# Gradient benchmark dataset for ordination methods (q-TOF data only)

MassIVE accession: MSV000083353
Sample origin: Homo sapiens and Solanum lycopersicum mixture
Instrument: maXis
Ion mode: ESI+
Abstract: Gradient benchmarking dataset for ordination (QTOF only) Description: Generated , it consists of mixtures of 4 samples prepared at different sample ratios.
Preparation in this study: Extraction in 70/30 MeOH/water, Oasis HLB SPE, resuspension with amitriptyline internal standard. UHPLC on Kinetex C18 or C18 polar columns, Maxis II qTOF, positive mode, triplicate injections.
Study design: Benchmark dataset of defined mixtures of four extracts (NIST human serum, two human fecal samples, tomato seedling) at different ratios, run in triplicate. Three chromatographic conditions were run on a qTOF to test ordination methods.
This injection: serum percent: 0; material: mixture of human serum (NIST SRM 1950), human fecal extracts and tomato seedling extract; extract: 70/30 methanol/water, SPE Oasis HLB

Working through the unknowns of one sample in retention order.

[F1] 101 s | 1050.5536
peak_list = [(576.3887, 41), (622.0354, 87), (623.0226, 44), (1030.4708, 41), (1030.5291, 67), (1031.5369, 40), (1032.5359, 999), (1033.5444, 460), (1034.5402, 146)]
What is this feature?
Ion C50H84NO22+, likely [M+H]+ of C50H83NO22; structure open. Likely class: Steroids and steroid derivatives. This scan alone may not settle the call.
Peak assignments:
- 1033.5444 = C50H83NO21+•
- 1032.5359 = C50H82NO21+ loss of H2O
Candidates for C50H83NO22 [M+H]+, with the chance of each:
- Lycoperoside H, CC1CNC2C(C)C3C(CC4C5CCC6CC(OC7OC(CO)C(OC8OC(CO)C(O)C(OC9OCC(O)C(O)C9O)C8OC8OC(CO)C(O)C(O)C8O)C(O)C7O)CCC6(C)C5CCC43C)OC2(O)C1: 0.15
- CC1CNC2(OC3CC4C5CCC6CC(OC7OC(CO)C(OC8OC(CO)C(O)C(OC9OCC(O)C(O)C9O)C8OC8OC(CO)C(O)C(O)C8O)C(O)C7O)CCC6(C)C5CCC4(C)C3C2C)C(O)C1 (in silico): 0.12
- other: 0.73

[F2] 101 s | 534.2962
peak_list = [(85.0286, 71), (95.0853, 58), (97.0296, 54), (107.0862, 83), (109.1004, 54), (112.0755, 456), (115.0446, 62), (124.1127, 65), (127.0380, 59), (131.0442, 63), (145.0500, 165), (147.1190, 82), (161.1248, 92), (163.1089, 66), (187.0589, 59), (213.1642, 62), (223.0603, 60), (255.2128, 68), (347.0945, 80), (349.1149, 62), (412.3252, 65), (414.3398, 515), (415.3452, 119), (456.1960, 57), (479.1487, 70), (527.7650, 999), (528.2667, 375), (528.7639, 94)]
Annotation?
Best ion formula, uncertain: C25H44NO11+. Much of the strong signal is not assigned to this ion.

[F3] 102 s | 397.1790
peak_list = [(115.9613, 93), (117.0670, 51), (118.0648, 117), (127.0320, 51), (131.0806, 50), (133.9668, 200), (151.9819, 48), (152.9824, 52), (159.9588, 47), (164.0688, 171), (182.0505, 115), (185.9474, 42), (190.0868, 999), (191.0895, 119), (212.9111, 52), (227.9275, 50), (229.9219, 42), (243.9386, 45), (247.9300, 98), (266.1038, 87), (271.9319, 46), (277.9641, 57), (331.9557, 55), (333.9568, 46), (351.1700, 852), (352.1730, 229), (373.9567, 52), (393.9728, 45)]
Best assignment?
Tentatively Benazeprilat, O=C(O)CN1C(=O)C(NC(CCc2ccccc2)C(=O)O)CCc2ccccc21 or a related isomer (C22H24N2O5, [M+H]+). Likely class: Carboxylic acids and derivatives.
Peak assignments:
- 351.1700 = C21H23N2O3+ loss of CH2O2
- 266.1038 = C13H16NO5+ loss of C9H9N
- 190.0868 = C11H12NO2+
- 118.0648 = C8H8N+
Candidates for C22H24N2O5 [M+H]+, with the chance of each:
- Benazeprilat, O=C(O)CN1C(=O)C(NC(CCc2ccccc2)C(=O)O)CCc2ccccc21: 0.66
- CC1(NC(CCc2ccccc2)C(=O)O)Cc2ccccc2N(CC(=O)O)C1=O: 0.10
- CC(C(=O)O)N1C(=O)C(NC(CCc2ccccc2)C(=O)O)Cc2ccccc21: 0.04
- other: 0.20

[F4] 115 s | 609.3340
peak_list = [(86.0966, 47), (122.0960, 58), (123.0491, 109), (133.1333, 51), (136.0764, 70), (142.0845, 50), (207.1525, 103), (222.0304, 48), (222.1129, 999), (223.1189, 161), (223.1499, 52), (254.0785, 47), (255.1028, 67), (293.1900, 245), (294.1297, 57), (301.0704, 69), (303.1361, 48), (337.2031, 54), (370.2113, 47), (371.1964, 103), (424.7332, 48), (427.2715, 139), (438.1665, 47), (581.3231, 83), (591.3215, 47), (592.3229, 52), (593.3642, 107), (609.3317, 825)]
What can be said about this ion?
Ion C33H45N4O7+, likely [M+H]+ of C33H44N4O7; structure open. This scan alone may not settle the call.
Peak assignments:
- 609.3317 = precursor
- 591.3215 = C33H43N4O6+ loss of H2O
- 438.1665 = C23H24N3O6+ loss of C10H21NO
- 371.1964 = C21H27N2O4+
- 370.2113 = C21H28N3O3+
- 301.0704 = C16H13O6+
- 293.1900 = C21H25O+
- 255.1028 = C16H15O3+
- 222.1129 = C12H16NO3+
- 136.0764 = C8H10NO+
- 133.1333 = C6H17N2O+
- 122.0960 = C8H12N+
- 86.0966 = C5H12N+

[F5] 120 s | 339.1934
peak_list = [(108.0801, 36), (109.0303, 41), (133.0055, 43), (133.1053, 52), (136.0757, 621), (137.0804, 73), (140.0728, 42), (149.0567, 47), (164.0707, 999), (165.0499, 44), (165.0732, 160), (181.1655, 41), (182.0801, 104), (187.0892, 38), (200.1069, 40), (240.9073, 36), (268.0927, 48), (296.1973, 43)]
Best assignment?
Formula candidates: C17H27N2O5+ 0.26.

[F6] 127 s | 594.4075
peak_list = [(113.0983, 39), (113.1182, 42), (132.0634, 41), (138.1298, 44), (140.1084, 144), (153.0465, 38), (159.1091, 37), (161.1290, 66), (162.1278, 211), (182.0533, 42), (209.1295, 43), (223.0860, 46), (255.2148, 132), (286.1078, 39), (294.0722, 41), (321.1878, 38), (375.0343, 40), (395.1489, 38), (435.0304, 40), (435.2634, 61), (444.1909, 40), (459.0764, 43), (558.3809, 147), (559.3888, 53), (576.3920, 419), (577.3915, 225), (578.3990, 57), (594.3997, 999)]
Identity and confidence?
Best ion formula, uncertain: C33H56NO8+. This scan alone may not settle the call.
Peak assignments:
- 594.3997 = precursor
- 576.3920 = C33H54NO7+ loss of H2O
- 559.3888 = C33H53NO6+•
- 558.3809 = C33H52NO6+ loss of 2 H2O
- 435.2634 = C24H37NO6+•
- 286.1078 = C16H16NO4+
- 162.1278 = C11H16N+
Candidates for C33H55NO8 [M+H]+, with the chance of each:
- CC1CNC2(OC3CC4C5CCC6CC(OC7OC(CO)C(O)C(O)C7O)CCC6(C)C5CCC4(C)C3C2C)C(O)C1 (in silico): 0.13
- other: 0.87

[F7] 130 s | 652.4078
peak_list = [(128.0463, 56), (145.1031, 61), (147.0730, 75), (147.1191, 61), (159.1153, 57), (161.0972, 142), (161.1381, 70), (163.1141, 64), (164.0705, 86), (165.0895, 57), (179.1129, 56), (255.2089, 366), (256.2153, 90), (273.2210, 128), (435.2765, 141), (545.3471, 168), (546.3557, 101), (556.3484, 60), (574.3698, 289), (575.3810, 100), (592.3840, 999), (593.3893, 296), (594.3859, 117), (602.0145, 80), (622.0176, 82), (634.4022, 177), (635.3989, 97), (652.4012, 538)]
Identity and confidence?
Losses from the precursor: C2H4O2 to 592.3840.

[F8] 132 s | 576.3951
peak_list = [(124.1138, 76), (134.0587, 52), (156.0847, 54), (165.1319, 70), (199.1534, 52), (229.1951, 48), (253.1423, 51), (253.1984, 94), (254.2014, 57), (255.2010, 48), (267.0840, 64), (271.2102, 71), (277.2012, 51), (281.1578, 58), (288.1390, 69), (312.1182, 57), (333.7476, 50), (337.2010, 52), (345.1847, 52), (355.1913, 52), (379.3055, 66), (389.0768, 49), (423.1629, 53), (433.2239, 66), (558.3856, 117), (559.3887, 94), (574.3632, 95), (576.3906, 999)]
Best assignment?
The ion is C33H54NO7+. This scan alone may not settle the call.

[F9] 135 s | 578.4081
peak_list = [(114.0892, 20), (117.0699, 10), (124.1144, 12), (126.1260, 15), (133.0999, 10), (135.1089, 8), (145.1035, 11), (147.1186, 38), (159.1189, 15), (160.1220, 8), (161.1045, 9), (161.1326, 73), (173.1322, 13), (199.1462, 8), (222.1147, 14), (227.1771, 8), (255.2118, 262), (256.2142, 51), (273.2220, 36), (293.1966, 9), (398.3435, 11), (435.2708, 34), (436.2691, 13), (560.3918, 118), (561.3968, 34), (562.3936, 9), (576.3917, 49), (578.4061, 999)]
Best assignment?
Best ion formula, uncertain: C33H56NO7+. Likely class: Steroids and steroid derivatives. This scan alone may not settle the call.
Peak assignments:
- 578.4061 = precursor
- 436.2691 = C24H38NO6+ loss of C9H18O
- 398.3435 = C27H44NO+ loss of C6H12O6
- 273.2220 = C19H29O+
- 255.2118 = C19H27+
- 173.1322 = C13H17+
- 161.1326 = C12H17+

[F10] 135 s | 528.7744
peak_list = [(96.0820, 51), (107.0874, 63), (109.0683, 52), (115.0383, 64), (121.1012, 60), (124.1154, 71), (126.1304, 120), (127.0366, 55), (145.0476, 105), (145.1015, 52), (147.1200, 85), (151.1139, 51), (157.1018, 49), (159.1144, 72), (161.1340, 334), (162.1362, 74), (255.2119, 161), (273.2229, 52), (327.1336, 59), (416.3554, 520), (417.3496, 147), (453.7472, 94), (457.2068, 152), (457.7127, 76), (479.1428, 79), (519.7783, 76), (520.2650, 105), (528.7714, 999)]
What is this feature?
By mass alone: 157.1018 C12H13+, 145.1015 C11H13+, 121.1012 C9H13+, 115.0383 C5H7O3+.

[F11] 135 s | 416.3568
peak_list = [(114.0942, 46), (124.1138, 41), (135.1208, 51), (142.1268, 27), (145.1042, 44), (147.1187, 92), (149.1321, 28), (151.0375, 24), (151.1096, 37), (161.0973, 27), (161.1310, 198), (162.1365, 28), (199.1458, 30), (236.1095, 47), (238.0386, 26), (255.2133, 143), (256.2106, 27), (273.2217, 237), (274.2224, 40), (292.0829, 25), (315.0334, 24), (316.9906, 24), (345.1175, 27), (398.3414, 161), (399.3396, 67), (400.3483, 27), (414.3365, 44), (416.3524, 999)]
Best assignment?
The ion is C27H46NO2+. This scan alone may not settle the call.

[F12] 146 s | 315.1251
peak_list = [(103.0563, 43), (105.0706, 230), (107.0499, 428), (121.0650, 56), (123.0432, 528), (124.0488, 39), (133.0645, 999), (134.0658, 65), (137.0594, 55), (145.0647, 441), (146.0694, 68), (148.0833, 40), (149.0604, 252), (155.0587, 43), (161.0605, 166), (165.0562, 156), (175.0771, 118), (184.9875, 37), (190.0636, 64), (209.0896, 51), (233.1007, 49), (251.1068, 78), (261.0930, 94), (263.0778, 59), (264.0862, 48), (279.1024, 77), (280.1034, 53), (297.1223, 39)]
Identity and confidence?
Tentatively 6-Hydroxyenterolactone, O=C1OCC(Cc2cccc(O)c2)C1Cc1cc(O)ccc1O or a related isomer (C18H18O5, [M+H]+). Likely class: Furanoid lignans.
Peak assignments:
- 279.1024 = C18H15O3+ loss of 2 H2O
- 251.1068 = C17H15O2+ loss of CH2O2 + H2O
- 161.0605 = C10H9O2+ loss of C8H10O3
- 149.0604 = C9H9O2+ loss of C9H10O3
- 145.0647 = C10H9O+ loss of C8H10O4
- 137.0594 = C8H9O2+ loss of C10H10O3
- 133.0645 = C9H9O+ loss of C9H10O4
- 123.0432 = C7H7O2+ loss of C11H12O3
- 121.0650 = C8H9O+ loss of C10H10O4
- 107.0499 = C7H7O+
- 105.0706 = C8H9+
Candidates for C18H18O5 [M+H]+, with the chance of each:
- 5-Hydroxyenterolactone, O=C1OCC(Cc2cccc(O)c2)C1Cc1cc(O)cc(O)c1: 0.26
- 4'-Hydroxyenterolactone, O=C1OCC(Cc2ccc(O)c(O)c2)C1Cc1cccc(O)c1: 0.10
- 4-Hydroxyenterolactone, O=C1OCC(Cc2cccc(O)c2)C1Cc1ccc(O)c(O)c1: 0.08
- 6'-Hydroxyenterolactone, O=C1OCC(Cc2cc(O)ccc2O)C1Cc1cccc(O)c1: 0.04
- 6-Hydroxyenterolactone, O=C1OCC(Cc2cccc(O)c2)C1Cc1cc(O)ccc1O: 0.04
- other: 0.48

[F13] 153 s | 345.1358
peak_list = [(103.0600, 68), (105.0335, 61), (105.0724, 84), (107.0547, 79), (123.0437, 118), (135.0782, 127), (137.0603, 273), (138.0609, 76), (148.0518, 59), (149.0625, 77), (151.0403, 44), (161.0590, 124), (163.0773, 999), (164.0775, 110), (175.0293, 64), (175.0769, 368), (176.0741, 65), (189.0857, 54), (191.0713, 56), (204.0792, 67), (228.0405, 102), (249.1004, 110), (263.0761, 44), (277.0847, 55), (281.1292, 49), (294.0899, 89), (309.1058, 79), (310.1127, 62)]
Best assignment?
Ion C19H21O6+, likely [M+H]+ of C19H20O6; structure open. Much of the strong signal is not assigned to this ion.

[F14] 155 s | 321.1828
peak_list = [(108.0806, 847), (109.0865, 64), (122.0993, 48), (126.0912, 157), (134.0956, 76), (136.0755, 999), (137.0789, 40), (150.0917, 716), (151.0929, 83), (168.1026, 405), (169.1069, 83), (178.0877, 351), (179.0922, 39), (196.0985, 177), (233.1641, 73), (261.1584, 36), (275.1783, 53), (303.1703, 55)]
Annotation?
Ion C17H25N2O4+, likely [M+H]+ of C17H24N2O4; structure open.
Peak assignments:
- 303.1703 = C17H23N2O3+ loss of H2O
- 233.1641 = C14H21N2O+ loss of C3H4O3
- 168.1026 = C9H14NO2+ loss of C8H11NO2
- 150.0917 = C9H12NO+ loss of C8H13NO3
- 136.0755 = C8H10NO+ loss of C9H15NO3
- 134.0956 = C9H12N+ loss of C8H13NO4
- 126.0912 = C7H12NO+ loss of C10H13NO3
- 108.0806 = C7H10N+

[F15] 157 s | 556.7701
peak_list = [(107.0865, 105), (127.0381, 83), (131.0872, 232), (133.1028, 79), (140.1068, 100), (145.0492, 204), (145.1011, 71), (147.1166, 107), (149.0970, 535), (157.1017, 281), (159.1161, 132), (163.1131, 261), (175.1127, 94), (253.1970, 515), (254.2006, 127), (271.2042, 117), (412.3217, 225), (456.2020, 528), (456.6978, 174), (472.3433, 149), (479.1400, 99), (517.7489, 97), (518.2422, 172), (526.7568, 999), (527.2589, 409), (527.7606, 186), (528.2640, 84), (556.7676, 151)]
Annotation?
Losses from the precursor: CH2O to 526.7568. By mass alone: 159.1161 C12H15+, 157.1017 C12H13+, 149.0970 C10H13O+, 147.1166 C11H15+, 145.1011 C11H13+, 107.0865 C8H11+.

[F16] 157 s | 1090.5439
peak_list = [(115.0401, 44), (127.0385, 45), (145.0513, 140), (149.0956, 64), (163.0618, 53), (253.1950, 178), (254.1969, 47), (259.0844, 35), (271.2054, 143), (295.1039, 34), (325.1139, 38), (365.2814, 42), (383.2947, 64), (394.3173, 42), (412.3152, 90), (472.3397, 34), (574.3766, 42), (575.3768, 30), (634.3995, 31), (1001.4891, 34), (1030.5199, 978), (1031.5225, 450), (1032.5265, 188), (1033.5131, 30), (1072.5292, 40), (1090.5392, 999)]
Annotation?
Ion C52H84NO23+, likely [M+H]+ of C52H83NO23; structure open.
Peak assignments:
- 1090.5392 = precursor
- 1072.5292 = C52H82NO22+ loss of H2O
- 1030.5199 = C50H80NO21+ loss of C2H4O2
- 394.3173 = C20H44NO6+
- 383.2947 = C26H39O2+
- 271.2054 = C19H27O+
- 253.1950 = C19H25+
- 149.0956 = C10H13O+
- 127.0385 = C6H7O3+
- 115.0401 = C5H7O3+
Candidates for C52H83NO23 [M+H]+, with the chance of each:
- CC(=O)OC1CC(C)CNC12OC1CC3C4CC=C5CC(OC6OC(CO)C(OC7OC(CO)C(O)C(OC8OCC(O)C(O)C8O)C7OC7OC(CO)C(O)C(O)C7O)C(O)C6O)CCC5(C)C4CCC3(C)C1C2C (in silico): 0.20
- other: 0.80

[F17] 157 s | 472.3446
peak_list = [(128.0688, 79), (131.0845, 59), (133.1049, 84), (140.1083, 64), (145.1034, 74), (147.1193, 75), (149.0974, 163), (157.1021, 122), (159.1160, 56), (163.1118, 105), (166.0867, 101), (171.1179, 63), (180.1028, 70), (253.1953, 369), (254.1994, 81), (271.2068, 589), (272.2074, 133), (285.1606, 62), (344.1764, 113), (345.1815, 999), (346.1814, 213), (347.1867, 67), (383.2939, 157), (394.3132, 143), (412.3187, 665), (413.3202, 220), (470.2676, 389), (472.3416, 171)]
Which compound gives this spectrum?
The ion is C29H46NO4+. This scan alone may not settle the call.

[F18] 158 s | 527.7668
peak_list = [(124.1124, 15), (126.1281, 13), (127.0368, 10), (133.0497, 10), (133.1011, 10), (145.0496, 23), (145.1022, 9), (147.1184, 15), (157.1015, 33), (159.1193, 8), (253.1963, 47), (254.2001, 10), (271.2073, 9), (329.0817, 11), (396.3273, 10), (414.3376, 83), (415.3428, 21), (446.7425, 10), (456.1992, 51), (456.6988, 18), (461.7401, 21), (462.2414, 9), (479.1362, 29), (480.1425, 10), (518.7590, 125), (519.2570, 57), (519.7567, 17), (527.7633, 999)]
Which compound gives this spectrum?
By mass alone: 157.1015 C12H13+, 145.1022 C11H13+, 133.1011 C10H13+, 126.1281 C8H16N+, 124.1124 C8H14N+.

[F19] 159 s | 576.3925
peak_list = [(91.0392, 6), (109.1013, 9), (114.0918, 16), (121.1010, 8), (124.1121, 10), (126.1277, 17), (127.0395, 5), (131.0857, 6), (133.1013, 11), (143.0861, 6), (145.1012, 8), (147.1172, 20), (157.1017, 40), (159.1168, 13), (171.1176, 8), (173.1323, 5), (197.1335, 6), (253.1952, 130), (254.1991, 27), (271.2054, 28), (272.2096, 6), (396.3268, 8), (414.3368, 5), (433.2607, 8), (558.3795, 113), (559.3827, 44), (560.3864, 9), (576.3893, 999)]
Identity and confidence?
Tentatively 3beta-{O-glucopyranosyloxy}-22alphaN-spirosol-5-ene, CC1CCC2(NC1)OC1CC3C4CC=C5CC(OC6OC(CO)C(O)C(O)C6O)CCC5(C)C4CCC3(C)C1C2C or a related isomer (C33H53NO7, [M+H]+). Likely class: Steroids and steroid derivatives.
Peak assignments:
- 576.3893 = precursor
- 558.3795 = C33H52NO6+ loss of H2O
- 433.2607 = C25H37O6+ loss of C8H17NO
- 414.3368 = C27H44NO2+ loss of C6H10O5
- 396.3268 = C27H42NO+ loss of C6H12O6
- 271.2054 = C19H27O+
- 253.1952 = C19H25+
- 197.1335 = C15H17+
- 173.1323 = C13H17+
- 171.1176 = C13H15+
- 159.1168 = C12H15+
- 157.1017 = C12H13+
- 147.1172 = C11H15+
- 145.1012 = C11H13+
- 143.0861 = C11H11+
- 133.1013 = C10H13+
- 131.0857 = C10H11+
- 127.0395 = C6H7O3+
- 126.1277 = C8H16N+
- 124.1121 = C8H14N+
- 121.1010 = C9H13+
- 114.0918 = C6H12NO+
- 109.1013 = C8H13+
- 91.0392 = C3H7O3+
Candidates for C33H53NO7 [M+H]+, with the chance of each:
- 3beta-{O-glucopyranosyloxy}-22alphaN-spirosol-5-ene, CC1CCC2(NC1)OC1CC3C4CC=C5CC(OC6OC(CO)C(O)C(O)C6O)CCC5(C)C4CCC3(C)C1C2C: 0.57
- other: 0.43
